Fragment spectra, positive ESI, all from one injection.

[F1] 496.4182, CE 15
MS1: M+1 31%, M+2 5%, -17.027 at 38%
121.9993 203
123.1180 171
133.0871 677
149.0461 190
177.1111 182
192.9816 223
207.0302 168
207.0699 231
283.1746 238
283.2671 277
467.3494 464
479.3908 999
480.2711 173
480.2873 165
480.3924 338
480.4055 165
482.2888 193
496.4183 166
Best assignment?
Tentative composition C26H58NO7+. Eluted at 15.1 min.

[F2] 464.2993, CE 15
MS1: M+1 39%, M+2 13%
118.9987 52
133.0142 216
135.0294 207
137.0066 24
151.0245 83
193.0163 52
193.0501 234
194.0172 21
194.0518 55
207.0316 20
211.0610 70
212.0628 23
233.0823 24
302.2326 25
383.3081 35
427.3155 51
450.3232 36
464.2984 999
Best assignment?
No confident match or formula. Eluted at 15.3 min.

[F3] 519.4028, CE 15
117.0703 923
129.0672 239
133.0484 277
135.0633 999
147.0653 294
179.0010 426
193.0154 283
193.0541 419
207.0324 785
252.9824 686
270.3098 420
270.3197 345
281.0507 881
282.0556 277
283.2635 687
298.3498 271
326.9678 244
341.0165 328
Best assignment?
No annotation. The spectrum may be mixed. Eluted at 15.3 min.

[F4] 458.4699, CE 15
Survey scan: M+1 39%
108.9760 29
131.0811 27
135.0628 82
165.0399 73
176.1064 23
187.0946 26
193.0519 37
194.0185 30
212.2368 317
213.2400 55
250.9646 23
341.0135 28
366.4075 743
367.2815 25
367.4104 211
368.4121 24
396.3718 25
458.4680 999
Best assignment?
Candidate ion formulas, none certain: C32H60N+, score 0.25. Eluted at 15.4 min.

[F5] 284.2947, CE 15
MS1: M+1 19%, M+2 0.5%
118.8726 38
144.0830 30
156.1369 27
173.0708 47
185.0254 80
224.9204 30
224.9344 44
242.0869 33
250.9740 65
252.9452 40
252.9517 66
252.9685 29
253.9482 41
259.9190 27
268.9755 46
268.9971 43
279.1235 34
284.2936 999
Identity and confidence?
No confident match or formula. Eluted at 15.6 min.

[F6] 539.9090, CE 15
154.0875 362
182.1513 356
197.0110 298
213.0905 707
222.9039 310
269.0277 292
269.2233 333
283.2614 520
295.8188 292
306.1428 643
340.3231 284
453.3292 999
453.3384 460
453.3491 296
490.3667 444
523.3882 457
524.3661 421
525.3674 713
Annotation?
Likely multiply charged ion. Another ion of the same compound would help confirm this. The spectrum may be mixed. Eluted at 15.6 min.

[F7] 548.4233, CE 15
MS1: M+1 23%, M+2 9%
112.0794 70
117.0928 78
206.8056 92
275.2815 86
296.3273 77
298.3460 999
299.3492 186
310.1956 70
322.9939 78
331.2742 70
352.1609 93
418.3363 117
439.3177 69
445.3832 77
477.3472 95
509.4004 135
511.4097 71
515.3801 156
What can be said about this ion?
Likely multiply charged ion. Another ion of the same compound would help confirm this. Eluted at 15.7 min.

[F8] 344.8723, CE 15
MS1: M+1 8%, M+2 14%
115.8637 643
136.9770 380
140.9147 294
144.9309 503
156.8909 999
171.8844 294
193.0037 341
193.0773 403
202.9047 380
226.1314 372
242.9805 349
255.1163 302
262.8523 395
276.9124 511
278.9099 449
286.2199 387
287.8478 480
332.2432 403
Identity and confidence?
Unknown. Eluted at 15.9 min.

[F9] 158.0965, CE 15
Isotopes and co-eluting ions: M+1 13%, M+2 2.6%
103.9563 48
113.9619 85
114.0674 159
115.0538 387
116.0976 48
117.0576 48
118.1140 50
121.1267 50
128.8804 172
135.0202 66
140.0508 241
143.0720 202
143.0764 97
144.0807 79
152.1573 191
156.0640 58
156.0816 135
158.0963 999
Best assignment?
Tentative composition C11H12N+. Eluted at 16.0 min.

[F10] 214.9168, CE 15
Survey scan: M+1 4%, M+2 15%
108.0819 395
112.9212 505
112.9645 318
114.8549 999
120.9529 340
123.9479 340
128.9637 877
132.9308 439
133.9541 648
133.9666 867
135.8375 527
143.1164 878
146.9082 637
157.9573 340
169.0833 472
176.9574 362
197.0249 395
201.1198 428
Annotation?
No annotation. Eluted at 16.1 min.

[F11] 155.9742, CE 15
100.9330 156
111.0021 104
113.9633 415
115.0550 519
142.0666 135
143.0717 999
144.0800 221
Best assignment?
Precursor loses C2H2O to 113.9633. The spectrum may be mixed. Eluted at 16.1 min.

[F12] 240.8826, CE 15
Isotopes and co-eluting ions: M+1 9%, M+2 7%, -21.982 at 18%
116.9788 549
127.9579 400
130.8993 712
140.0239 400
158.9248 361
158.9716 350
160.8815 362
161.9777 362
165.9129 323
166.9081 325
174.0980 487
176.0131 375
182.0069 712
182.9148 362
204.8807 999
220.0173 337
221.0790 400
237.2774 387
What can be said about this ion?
Not annotated. Eluted at 16.5 min.

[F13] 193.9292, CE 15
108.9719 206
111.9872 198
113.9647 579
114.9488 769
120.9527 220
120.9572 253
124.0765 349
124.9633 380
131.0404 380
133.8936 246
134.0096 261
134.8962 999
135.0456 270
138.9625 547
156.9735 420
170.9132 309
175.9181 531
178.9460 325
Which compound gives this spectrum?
Precursor loses HPO3 to 113.9647. The spectrum may be mixed. Eluted at 17.1 min.

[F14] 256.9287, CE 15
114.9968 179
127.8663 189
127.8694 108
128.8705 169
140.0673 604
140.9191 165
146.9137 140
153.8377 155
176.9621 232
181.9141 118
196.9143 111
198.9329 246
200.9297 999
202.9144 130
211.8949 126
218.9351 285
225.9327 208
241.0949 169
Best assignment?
Unknown. The spectrum may be mixed. Eluted at 17.3 min.

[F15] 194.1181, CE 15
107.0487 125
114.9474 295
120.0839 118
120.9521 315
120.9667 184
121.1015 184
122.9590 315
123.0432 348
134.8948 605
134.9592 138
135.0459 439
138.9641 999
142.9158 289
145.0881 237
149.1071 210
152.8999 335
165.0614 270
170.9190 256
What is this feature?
Tentative composition C11H16NO2+. The call may need more than this one scan. Some main peaks are unassigned, so the spectrum may be mixed. The spectrum may be mixed. Eluted at 17.9 min.

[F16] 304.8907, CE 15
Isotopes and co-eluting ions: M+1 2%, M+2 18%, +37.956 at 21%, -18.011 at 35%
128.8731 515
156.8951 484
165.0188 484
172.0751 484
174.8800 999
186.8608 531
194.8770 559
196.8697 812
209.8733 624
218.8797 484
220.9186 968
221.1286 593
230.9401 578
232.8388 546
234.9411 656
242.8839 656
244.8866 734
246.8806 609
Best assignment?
No annotation. Eluted at 18.3 min.

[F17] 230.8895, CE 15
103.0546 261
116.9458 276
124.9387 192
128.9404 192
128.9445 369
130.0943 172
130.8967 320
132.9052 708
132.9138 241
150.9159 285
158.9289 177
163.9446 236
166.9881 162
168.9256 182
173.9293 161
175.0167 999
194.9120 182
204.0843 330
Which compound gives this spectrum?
No confident match or formula. The spectrum may be mixed. Eluted at 18.5 min.

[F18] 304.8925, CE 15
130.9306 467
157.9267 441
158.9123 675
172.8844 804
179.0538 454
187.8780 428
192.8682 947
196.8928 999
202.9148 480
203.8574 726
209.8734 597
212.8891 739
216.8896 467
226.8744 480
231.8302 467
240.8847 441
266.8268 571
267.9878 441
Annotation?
Unassigned. The spectrum may be mixed. Eluted at 19.1 min.

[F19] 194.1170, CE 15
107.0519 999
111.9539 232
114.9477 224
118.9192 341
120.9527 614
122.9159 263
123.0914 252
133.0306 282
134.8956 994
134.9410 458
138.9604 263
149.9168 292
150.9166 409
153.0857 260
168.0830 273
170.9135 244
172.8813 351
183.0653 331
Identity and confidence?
Tentative composition C11H16NO2+. Some main peaks are unassigned, so the spectrum may be mixed. The spectrum may be mixed. Eluted at 19.3 min.

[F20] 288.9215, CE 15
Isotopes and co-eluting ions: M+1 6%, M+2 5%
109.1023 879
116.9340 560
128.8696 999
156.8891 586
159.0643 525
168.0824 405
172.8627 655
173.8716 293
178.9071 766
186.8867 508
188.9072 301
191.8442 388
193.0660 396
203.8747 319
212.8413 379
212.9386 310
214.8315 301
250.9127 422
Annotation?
Unknown. Eluted at 19.6 min.

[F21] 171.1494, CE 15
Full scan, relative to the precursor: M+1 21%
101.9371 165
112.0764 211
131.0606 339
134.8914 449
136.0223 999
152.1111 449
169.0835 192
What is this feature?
Precursor loses C3H9N to 112.0764. Eluted at 20.0 min.

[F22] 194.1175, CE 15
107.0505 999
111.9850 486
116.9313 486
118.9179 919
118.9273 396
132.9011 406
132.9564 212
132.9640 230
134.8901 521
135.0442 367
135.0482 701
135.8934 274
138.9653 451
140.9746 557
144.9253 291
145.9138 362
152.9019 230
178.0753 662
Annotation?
Tentative composition C11H16NO2+. Some main peaks are unassigned, so the spectrum may be mixed. The spectrum may be mixed. Eluted at 20.5 min.

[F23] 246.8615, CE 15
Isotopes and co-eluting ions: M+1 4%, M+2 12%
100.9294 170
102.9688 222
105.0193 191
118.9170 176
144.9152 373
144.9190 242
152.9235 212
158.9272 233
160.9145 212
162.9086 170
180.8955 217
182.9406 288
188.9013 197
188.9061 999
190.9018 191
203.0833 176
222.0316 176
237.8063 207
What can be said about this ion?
Unassigned. Eluted at 20.6 min.

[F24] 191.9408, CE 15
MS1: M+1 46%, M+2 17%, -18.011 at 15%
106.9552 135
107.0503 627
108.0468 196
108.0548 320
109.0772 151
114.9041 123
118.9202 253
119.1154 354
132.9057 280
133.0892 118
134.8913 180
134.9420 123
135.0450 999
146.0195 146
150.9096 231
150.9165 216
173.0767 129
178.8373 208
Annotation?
Not annotated. Eluted at 21.2 min.

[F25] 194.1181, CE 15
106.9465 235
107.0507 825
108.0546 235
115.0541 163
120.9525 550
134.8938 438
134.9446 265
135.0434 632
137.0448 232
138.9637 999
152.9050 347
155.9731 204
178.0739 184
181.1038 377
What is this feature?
Tentative composition C11H16NO2+. The call may need more than this one scan. Some main peaks are unassigned, so the spectrum may be mixed. The spectrum may be mixed. Eluted at 21.6 min.

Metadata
MS platform: Waters SYNAPT G2-S
